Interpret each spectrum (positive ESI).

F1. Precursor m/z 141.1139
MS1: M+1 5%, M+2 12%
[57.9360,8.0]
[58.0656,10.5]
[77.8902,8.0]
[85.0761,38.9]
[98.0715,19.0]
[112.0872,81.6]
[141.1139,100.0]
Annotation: [M+H]+ of C6H12N4; probably Methenamine, C1N2CN3CN1CN(C2)C3 or a near isomer. Estimated probability 0.89. Retention time: 23.7 min. Collision energy 40.
Possible structures for C6H12N4 [M+H]+ (probability): Methenamine, C1N2CN3CN1CN(C2)C3 0.44; something else 0.56
Annotated peaks: 141.1139: C6H13N4+ precursor; 112.0872: C5H10N3+ (CH3N lost); 98.0715: C4H8N3+ (C2H5N lost); 85.0761: C4H9N2+ (C2H4N2 lost); 58.0656: C3H8N+ (C3H5N3 lost)

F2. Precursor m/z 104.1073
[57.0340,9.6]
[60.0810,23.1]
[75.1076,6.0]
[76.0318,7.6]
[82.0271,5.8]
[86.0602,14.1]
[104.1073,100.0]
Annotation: [M]+ of C5H14NO; probably Choline, C[N+](C)(C)CCO or a near isomer. The spectrum may be mixed. Retention time: 23.9 min. Collision energy 40.

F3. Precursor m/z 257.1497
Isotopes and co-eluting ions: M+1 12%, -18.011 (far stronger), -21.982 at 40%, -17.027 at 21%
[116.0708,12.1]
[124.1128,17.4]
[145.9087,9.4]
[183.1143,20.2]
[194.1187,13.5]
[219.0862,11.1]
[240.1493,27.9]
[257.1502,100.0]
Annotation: Tentative composition C12H21N2O4+. This scan alone may not settle the call. Retention time: 23.6 min. Collision energy 40.

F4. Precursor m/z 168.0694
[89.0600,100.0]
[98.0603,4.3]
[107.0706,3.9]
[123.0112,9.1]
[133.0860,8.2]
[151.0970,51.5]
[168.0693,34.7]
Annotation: Fragments with one fitting formula: 89.0600 C4H9O2+. Often a marker: 89.0600 (polyethylene glycol unit); isomers are possible. The spectrum may be mixed. Retention time: 23.9 min. Collision energy 40.

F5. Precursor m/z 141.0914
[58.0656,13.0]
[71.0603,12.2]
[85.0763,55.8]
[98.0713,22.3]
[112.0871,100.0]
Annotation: Ion C8H13O2+, likely [M+H]+ of C8H12O2; structure open. The spectrum may be mixed. Retention time: 23.7 min. Collision energy 40.

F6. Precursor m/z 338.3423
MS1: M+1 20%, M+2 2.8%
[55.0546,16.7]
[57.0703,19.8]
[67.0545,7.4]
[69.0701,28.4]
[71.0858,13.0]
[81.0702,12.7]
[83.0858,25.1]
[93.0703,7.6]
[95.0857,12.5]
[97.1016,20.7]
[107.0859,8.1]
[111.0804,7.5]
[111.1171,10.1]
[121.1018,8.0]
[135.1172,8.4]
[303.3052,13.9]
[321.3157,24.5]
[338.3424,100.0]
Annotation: Ion C22H44NO+, likely [M+H]+ of C22H43NO; structure open. Likely class: Fatty Acyls. Estimated probability 0.94. Retention time: 23.7 min. Collision energy 40.
Annotated peaks: 338.3424: C22H44NO+ precursor; 321.3157: C22H41O+ (NH3 lost); 303.3052: C22H39+ (H2O + NH3 lost); 135.1172: C10H15+; 121.1018: C9H13+; 111.1171: C8H15+; 111.0804: C7H11O+; 107.0859: C8H11+; 97.1016: C7H13+; 95.0857: C7H11+; 93.0703: C7H9+; 83.0858: C6H11+; 81.0702: C6H9+; 71.0858: C5H11+; 69.0701: C5H9+; 67.0545: C5H7+; 57.0703: C4H9+; 55.0546: C4H7+

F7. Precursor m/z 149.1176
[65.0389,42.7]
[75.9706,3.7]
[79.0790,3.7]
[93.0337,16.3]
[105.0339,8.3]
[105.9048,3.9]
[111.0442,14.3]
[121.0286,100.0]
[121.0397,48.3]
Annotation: Tentative composition C7H17O3+. The spectrum may be mixed. Retention time: 23.6 min. Collision energy 40.

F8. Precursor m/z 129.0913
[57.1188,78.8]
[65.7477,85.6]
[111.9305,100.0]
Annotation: Tentative composition C7H13O2+. Another ion of the same compound would help confirm this. The spectrum may be mixed. Retention time: 23.6 min. Collision energy 40.

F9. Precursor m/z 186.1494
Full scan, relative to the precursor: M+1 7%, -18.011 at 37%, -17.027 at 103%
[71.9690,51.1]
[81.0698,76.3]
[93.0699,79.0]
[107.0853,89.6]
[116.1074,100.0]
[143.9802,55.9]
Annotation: Ion formula C10H20NO2+; adduct and structure open. Estimated probability 1.00. Retention time: 23.6 min. Collision energy 40.
Possible structures for C10H16O2 [M+NH4]+ (probability): Jasmine lactone, CCC=CCC1CCCC(=O)O1 0.30; jasmolactone, CC=CCCC1CCCC(=O)O1 0.04; something else 0.66
Annotated peaks: 116.1074: C6H14NO+ (C4H6O lost); 107.0853: C8H11+ (C2H9NO2 lost); 93.0699: C7H9+ (C3H11NO2 lost); 81.0698: C6H9+

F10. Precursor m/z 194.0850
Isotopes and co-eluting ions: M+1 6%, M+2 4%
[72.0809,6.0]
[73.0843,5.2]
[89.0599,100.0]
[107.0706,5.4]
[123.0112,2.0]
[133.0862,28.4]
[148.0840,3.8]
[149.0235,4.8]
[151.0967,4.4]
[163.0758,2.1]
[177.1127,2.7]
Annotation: Tentative composition C7H16NO3S+. Estimated probability 0.73. Retention time: 23.8 min. Collision energy 40.
Annotated peaks: 133.0862: C6H13O3+ (CH3NS lost); 107.0706: C4H11O3+ (C3H5NS lost); 89.0599: C4H9O2+; 72.0809: C4H10N+

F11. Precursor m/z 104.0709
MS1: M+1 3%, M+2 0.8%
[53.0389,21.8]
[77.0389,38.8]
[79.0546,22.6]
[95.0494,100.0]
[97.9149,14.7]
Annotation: Tentative composition C4H10NO2+. Some main peaks are unassigned, so the spectrum may be mixed. Retention time: 23.7 min. Collision energy 40.

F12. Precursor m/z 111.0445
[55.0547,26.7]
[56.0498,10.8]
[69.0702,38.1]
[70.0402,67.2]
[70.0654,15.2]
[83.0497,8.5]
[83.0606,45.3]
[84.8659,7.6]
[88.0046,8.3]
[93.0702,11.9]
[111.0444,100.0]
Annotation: Fragments with one fitting formula: 83.0497 C5H7O+, 70.0402 C2H4N3+, 55.0547 C4H7+. The spectrum may be mixed. Retention time: 23.9 min. Collision energy 40.

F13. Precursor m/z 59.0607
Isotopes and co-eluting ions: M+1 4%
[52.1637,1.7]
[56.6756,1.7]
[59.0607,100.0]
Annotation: Tentative composition C2H7N2+. May be an in-source fragment. Retention time: 23.6 min. Collision energy 40.

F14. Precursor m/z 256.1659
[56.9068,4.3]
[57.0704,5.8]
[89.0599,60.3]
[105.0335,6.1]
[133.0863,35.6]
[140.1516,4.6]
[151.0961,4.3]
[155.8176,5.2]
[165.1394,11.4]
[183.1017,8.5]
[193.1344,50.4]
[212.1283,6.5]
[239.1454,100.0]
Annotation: Tentative composition C12H22N3O3+. Another ion of the same compound would help confirm this. Estimated probability 0.83. The spectrum may be mixed. Retention time: 23.8 min. Collision energy 40.
Annotated peaks: 212.1283: C11H18NO3+ (CH4N2 lost); 193.1344: C11H17N2O+ (CH5NO2 lost); 183.1017: C10H15O3+ (C2H7N3 lost); 165.1394: C10H17N2+ (C2H5NO3 lost); 105.0335: C7H5O+; 57.0704: C4H9+

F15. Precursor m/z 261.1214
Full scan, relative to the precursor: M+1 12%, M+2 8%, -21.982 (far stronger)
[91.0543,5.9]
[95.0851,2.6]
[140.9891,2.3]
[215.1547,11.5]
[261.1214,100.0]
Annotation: Tentative composition C12H18N2NaO3+. Retention time: 23.8 min. Collision energy 40.

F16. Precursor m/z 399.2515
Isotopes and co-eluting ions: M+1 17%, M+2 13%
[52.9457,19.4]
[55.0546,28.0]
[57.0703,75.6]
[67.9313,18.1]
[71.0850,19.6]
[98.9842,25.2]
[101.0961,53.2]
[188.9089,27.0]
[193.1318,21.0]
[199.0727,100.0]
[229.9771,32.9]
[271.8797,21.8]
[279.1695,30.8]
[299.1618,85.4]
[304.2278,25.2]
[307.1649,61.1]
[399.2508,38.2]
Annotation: [M+H]+ of C18H39O7P; probably Tri(butoxyethyl)phosphate, CCCCOCCOP(=O)(OCCOCCCC)OCCOCCCC or a near isomer. Likely class: Organic phosphoric acids and derivatives. Estimated probability 0.88. Retention time: 23.9 min. Collision energy 40.
Possible structures for C18H39O7P [M+H]+ (probability): Tri(butoxyethyl)phosphate, CCCCOCCOP(=O)(OCCOCCCC)OCCOCCCC 0.39; tris(pentan-3-yloxymethyl) phosphate, CCC(CC)OCOP(=O)(OCOC(CC)CC)OCOC(CC)CC 0.03; something else 0.58
Annotated peaks: 399.2508: C18H40O7P+ precursor; 299.1618: C12H28O6P+; 199.0727: C6H16O5P+; 101.0961: C6H13O+; 98.9842: H4O4P+; 71.0850: C5H11+; 57.0703: C4H9+; 55.0546: C4H7+

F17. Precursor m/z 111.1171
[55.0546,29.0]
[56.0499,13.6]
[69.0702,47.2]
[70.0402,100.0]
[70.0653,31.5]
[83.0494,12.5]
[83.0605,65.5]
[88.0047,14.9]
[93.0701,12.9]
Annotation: Neutral losses: C3H6 to 69.0702. Fragments with one fitting formula: 69.0702 C5H9+, 55.0546 C4H7+. The spectrum may be mixed. Retention time: 23.9 min. Collision energy 40.

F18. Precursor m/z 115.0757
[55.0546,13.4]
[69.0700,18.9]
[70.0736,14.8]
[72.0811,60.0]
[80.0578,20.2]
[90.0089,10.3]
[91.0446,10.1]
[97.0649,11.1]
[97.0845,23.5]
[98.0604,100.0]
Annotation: Ion C6H11O2+, likely [M+H]+ of C6H10O2; structure open. The spectrum may be mixed. Retention time: 23.7 min. Collision energy 40.

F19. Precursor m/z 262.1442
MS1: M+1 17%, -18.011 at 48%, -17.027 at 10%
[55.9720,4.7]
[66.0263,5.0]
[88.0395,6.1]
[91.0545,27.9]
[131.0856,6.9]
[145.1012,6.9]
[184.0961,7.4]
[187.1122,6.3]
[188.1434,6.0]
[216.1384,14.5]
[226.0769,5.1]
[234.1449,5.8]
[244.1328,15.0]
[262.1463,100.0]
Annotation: Neutral losses: H2O to 244.1328, CH2O2 to 216.1384, C2H5NO2 to 187.1122, C6H6 to 184.0961. Fragments with one fitting formula: 145.1012 C11H13+, 131.0856 C10H11+, 91.0545 C7H7+, 88.0395 C3H6NO2+. Often a marker: 91.0545 (benzyl or tropylium); isomers are possible. Retention time: 23.8 min. Collision energy 40.

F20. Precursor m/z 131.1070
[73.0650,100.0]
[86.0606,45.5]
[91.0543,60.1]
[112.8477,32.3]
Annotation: Ion C7H15O2+, likely [M+H]+ of C7H14O2; structure open. The spectrum may be mixed. Retention time: 23.8 min. Collision energy 40.

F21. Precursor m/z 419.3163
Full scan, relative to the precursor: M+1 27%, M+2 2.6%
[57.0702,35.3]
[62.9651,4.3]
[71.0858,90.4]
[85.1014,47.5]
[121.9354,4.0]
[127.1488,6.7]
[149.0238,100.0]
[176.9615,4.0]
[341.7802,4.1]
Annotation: Ion C26H43O4+, likely [M+H]+ of C26H42O4; structure open. Likely class: Benzene and substituted derivatives. Estimated probability 0.98. Retention time: 23.7 min. Collision energy 40.
Possible structures for C26H42O4 [M+H]+ (probability): Diisononyl phthalate, CC(C)CCCCCCOC(=O)c1ccccc1C(=O)OCCCCCCC(C)C 0.30; Bis(3,5,5-trimethylhexyl) phthalate, CC(CCOC(=O)c1ccccc1C(=O)OCCC(C)CC(C)(C)C)CC(C)(C)C 0.05; bis(2,4-dimethylheptyl) benzene-1,2-dicarboxylate, CCCC(C)CC(C)COC(=O)c1ccccc1C(=O)OCC(C)CC(C)CCC 0.03; something else 0.62
Annotated peaks: 149.0238: C8H5O3+; 127.1488: C9H19+; 85.1014: C6H13+; 71.0858: C5H11+; 57.0702: C4H9+

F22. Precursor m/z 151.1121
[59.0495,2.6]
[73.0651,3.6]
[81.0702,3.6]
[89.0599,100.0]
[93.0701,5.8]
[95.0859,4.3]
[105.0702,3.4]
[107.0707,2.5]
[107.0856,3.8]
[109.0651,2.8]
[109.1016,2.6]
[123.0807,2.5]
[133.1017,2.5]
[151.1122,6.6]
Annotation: Ion formula C10H15O+; adduct and structure open. Some main peaks are unassigned, so the spectrum may be mixed. The spectrum may be mixed. Retention time: 23.7 min. Collision energy 40.

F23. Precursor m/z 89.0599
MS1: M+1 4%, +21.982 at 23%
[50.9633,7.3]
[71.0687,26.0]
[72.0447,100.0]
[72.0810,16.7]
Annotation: Tentative composition C4H9O2+. May be an in-source fragment. Retention time: 23.6 min. Collision energy 40.

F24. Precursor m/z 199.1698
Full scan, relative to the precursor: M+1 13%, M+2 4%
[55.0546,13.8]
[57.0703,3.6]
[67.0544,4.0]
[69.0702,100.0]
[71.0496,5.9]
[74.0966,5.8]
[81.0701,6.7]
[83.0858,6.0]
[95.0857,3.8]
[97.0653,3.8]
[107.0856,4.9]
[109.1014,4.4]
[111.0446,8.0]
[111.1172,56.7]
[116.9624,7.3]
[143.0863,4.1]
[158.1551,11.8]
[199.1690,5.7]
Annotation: Ion C12H23O2+, likely [M+H]+ of C12H22O2; structure open. Estimated probability 0.86. Retention time: 23.6 min. Collision energy 40.
Annotated peaks: 199.1690: C12H23O2+ precursor; 111.1172: C8H15+ (C4H8O2 lost); 109.1014: C8H13+ (C4H10O2 lost); 107.0856: C8H11+ (C4H12O2 lost); 83.0858: C6H11+; 81.0701: C6H9+; 71.0496: C4H7O+; 69.0702: C5H9+; 67.0544: C5H7+; 55.0546: C4H7+

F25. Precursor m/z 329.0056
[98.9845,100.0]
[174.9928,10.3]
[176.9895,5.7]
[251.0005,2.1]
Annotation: Tentative composition C9H19Cl3O4P+. What was isolated is the M+2 isotope of that ion. Estimated probability 0.84. Retention time: 23.7 min. Collision energy 40.

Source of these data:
Acquired on: Thermo Q Exactive HF-X Orbitrap
Preparation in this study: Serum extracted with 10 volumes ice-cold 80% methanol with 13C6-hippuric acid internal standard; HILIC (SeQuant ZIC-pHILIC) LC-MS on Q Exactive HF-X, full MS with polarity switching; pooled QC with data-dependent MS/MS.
Method: positive ion data-dependent MS/MS
Run type: pooled QC
Sample metadata: material: Blood (serum); chromatography: HILIC; SeQuant ZIC- pHILIC (150 x 2.1mm,5um)
Study: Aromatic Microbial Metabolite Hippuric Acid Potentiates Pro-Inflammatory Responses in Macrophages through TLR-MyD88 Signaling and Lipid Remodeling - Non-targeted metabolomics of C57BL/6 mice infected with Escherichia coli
